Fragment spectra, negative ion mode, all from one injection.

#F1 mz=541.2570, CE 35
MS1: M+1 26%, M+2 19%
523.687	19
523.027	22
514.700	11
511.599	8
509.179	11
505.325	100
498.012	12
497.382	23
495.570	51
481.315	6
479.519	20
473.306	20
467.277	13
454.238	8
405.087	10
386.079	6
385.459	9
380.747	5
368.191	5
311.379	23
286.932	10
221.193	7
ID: Composition C28H42ClO8-; not identified further. Another ion of the same compound would help confirm this. Some main peaks are unassigned, so the spectrum may be mixed. RT = 77.7 min

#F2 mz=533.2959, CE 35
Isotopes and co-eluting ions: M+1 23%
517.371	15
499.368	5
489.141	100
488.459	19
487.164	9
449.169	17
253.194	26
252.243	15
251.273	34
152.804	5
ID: Composition C26H45O11-; not identified further. A better scan would help confirm this. Some main peaks are unassigned, so the spectrum may be mixed. RT = 77.4 min

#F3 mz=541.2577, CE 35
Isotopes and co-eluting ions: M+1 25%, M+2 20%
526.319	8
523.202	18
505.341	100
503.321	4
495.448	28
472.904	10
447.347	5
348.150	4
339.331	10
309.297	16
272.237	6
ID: Best ion formula, uncertain: C28H42ClO8-. Another ion of the same compound would help confirm this. Some main peaks are unassigned, so the spectrum may be mixed. RT = 77.6 min

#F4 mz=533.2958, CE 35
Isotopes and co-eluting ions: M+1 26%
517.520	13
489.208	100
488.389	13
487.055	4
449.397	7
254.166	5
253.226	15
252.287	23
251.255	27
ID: Composition C26H45O11-; not identified further. A better scan would help confirm this. Some main peaks are unassigned, so the spectrum may be mixed. RT = 77.4 min

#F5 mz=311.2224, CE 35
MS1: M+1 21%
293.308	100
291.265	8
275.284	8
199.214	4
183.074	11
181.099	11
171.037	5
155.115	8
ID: Best ion formula, uncertain: C18H31O4-. Some main peaks are unassigned, so the spectrum may be mixed. RT = 77.4 min

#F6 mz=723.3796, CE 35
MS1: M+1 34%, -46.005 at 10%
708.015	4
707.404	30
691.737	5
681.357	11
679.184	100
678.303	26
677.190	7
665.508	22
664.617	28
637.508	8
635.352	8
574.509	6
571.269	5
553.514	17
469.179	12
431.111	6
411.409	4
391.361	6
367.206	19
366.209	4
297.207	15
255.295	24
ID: Best ion formula, uncertain: C34H59O16-. A better scan would help confirm this. Some main peaks are unassigned, so the spectrum may be mixed. RT = 77.2 min

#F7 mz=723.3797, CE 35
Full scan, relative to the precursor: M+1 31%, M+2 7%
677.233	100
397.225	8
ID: Best ion formula, uncertain: C34H59O16-. A better scan would help confirm this. Some main peaks are unassigned, so the spectrum may be mixed. RT = 77.2 min

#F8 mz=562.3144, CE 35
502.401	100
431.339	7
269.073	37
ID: Best ion formula, uncertain: C27H49NO9P-. Some main peaks are unassigned, so the spectrum may be mixed. The spectrum may be mixed. RT = 77.8 min

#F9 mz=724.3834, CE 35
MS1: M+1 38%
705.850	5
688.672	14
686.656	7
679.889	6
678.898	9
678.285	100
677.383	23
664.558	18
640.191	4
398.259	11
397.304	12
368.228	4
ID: Best ion formula, uncertain: C34H59O16-. What was isolated is the M+1 isotope of that ion. RT = 77.1 min

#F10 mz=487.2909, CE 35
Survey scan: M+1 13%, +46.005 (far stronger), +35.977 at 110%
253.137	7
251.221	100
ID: Best ion formula, uncertain: C25H43O9-. Another ion of the same compound would help confirm this. Some main peaks are unassigned, so the spectrum may be mixed. RT = 77.3 min

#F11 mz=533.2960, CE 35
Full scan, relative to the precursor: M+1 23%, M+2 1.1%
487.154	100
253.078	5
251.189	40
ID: Composition C26H45O11-; not identified further. A better scan would help confirm this. Some main peaks are unassigned, so the spectrum may be mixed. RT = 77.1 min

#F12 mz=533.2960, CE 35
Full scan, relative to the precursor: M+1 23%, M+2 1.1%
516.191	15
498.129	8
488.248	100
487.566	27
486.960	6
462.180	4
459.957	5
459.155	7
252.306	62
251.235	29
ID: Composition C26H45O11-; not identified further. A better scan would help confirm this. Some main peaks are unassigned, so the spectrum may be mixed. RT = 77.1 min

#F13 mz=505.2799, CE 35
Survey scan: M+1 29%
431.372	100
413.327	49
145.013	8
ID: Composition C28H41O8-; not identified further. A better scan would help confirm this. Some main peaks are unassigned, so the spectrum may be mixed. RT = 77.8 min

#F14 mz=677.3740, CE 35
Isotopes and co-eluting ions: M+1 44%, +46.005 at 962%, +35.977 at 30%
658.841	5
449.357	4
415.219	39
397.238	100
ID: Best ion formula, uncertain: C33H57O14-. Another ion of the same compound would help confirm this. Some main peaks are unassigned, so the spectrum may be mixed. RT = 77.2 min

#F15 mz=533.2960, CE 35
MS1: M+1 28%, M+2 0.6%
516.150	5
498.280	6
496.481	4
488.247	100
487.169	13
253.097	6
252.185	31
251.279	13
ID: Composition C26H45O11-; not identified further. A better scan would help confirm this. Some main peaks are unassigned, so the spectrum may be mixed. RT = 77.2 min

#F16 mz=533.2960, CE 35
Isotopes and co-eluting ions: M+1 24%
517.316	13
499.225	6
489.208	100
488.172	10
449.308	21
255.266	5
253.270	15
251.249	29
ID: Composition C26H45O11-; not identified further. A better scan would help confirm this. Some main peaks are unassigned, so the spectrum may be mixed. RT = 77.3 min

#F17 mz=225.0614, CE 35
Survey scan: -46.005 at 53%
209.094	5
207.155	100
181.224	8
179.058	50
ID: Best ion formula, uncertain: C7H13O8-. Some main peaks are unassigned, so the spectrum may be mixed. RT = 77.4 min

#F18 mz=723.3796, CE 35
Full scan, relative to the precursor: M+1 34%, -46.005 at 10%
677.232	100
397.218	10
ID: Best ion formula, uncertain: C34H59O16-. A better scan would help confirm this. Some main peaks are unassigned, so the spectrum may be mixed. RT = 77.2 min

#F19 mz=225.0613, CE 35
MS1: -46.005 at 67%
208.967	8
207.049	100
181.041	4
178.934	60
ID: Best ion formula, uncertain: C7H13O8-. RT = 77.5 min

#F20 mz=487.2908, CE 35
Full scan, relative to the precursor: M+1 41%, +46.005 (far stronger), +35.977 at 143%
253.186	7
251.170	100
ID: Best ion formula, uncertain: C25H43O9-. Another ion of the same compound would help confirm this. Some main peaks are unassigned, so the spectrum may be mixed. RT = 77.4 min

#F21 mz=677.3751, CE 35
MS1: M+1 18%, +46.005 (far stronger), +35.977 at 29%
415.228	39
397.279	100	C19H41O8-
287.181	7	C22H23-
235.098	8	C13H15O4-
ID: Best ion formula, uncertain: C33H57O14-. Another ion of the same compound would help confirm this. (p = 0.70). RT = 77.2 min

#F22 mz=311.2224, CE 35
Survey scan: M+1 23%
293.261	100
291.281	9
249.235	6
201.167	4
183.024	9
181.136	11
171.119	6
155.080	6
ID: Best ion formula, uncertain: C18H31O4-. Some main peaks are unassigned, so the spectrum may be mixed. RT = 77.4 min

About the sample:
Listed for the study as a whole: Petroselinum crispum, blank sample
Instrument: LTQ-FT (Thermo Fisher Scientific)
Run details: organism: Petroselinum crispum; tissue: shoot; treatment: cultivation shelf grown; cultivar: Paramount
Study: LC-MS analysis of parsley
